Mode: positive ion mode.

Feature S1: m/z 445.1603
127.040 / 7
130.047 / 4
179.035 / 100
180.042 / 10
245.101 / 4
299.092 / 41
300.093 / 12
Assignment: Ranked ion formulas (unconfirmed): C20H26N2NaO8+ (score 0.12, explains 100%). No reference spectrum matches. RT 232 s.

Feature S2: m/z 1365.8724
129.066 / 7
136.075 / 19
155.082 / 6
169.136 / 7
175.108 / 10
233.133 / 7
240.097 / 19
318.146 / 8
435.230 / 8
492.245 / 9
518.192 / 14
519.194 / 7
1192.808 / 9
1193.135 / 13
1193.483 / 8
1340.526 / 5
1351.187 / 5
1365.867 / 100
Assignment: Low-mass fragments fit 169.136 C9H17N2O+. Formula: undetermined. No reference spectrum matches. RT 275 s.

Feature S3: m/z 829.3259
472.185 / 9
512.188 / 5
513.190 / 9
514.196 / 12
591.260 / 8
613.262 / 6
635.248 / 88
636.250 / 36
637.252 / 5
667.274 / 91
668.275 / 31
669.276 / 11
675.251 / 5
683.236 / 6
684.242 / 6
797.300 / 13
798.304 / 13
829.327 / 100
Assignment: Ion C41H50N4NaO13+, likely [M+Na]+ of C41H50N4O13; structure open. Class: Tetrapyrroles and derivatives. (p = 0.82). RT 285 s.
Peaks: 797.300 C40H46N4NaO12+ | 829.327 C41H50N4NaO13+ (precursor)
Possible structures for C41H50N4O13 [M+Na]+ (probability): C=CC1=C(C)C(Cc2[nH]c(C3c4[nH]c(Cc5[nH]c(C=O)c(C)c5CCOC5OC(CO)C(O)C(O)C5O)c(C)c4C(=O)C3C(=O)OC)c(CCC(=O)O)c2C)NC1=O 0.17 | something else 0.83

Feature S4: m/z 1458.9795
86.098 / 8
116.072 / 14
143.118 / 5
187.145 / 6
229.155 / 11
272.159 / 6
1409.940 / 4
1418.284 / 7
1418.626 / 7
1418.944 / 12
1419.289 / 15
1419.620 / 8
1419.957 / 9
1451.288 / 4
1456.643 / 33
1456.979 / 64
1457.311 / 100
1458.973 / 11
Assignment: Low-mass fragments fit 116.072 C5H10NO2+, 86.098 C5H12N+. Formula: undetermined. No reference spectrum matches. RT 319 s.

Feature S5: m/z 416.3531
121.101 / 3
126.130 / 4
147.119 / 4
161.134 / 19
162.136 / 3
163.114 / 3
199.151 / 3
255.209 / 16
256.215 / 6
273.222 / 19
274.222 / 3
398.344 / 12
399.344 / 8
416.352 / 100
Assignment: Best ion formula, uncertain: C27H46NO2+. This spectrum alone may not be enough to confirm it. (p = 0.58). RT 332 s.
Peaks: 121.101 C9H13+ | 147.119 C11H15+ | 161.134 C12H17+ | 273.222 C19H29O+ | 398.344 C27H44NO+ | 416.352 C27H46NO2+ (precursor)
Possible structures for C27H45NO2 [M+H]+ (probability): Tomatidine, CC1CCC2(NC1)OC1CC3C4CCC5CC(O)CCC5(C)C4CCC3(C)C1C2C 0.34 | Teinemine, CC1CCC(C(C)C2C(O)CC3C4CC=C5CC(O)CCC5(C)C4CCC32C)NC1 0.03 | something else 0.63

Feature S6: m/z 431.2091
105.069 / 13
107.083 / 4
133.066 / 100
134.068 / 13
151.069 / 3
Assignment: Best ion formula, uncertain: C24H31O7+. (p = 0.73). RT 360 s.
Peaks: 133.066 C9H9O+

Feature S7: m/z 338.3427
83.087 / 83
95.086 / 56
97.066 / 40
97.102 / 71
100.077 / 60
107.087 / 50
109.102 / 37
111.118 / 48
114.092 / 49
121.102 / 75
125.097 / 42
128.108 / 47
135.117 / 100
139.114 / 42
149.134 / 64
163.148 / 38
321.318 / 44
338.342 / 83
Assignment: Ion C22H44NO+, likely [M+H]+ of C22H43NO; structure open. Class: Fatty Acyls. (p = 0.97). RT 582 s.
Peaks: 83.087 C6H11+ | 95.086 C7H11+ | 97.066 C6H9O+ | 97.102 C7H13+ | 100.077 C5H10NO+ | 107.087 C8H11+ | 109.102 C8H13+ | 111.118 C8H15+ | 114.092 C6H12NO+ | 121.102 C9H13+ | 125.097 C8H13O+ | 128.108 C7H14NO+ | 135.117 C10H15+ | 139.114 C9H15O+ | 149.134 C11H17+ | 163.148 C12H19+ | 321.318 C22H41O+ | 338.342 C22H44NO+ (precursor)

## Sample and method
Organism or sample type: Solanum lycopersicum
Acquired on: maXis
Preparation in this study: Ethanol-water (19:1) extraction of frozen solid tomato; C18 reverse-phase UHPLC on Bruker maXis Impact, positive ESI, MS and MS/MS.
Setting: Home Garden
Method: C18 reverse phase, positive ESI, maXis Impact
Treatment: fresh
Material: tomato fruit
Strain: cherry tomato
Organic: yes
Extract: ethanol-water (19:1)
Study: Sytem wide MS class 2018 Food group 2 tomato
Keywords: tomato, food, GFOP
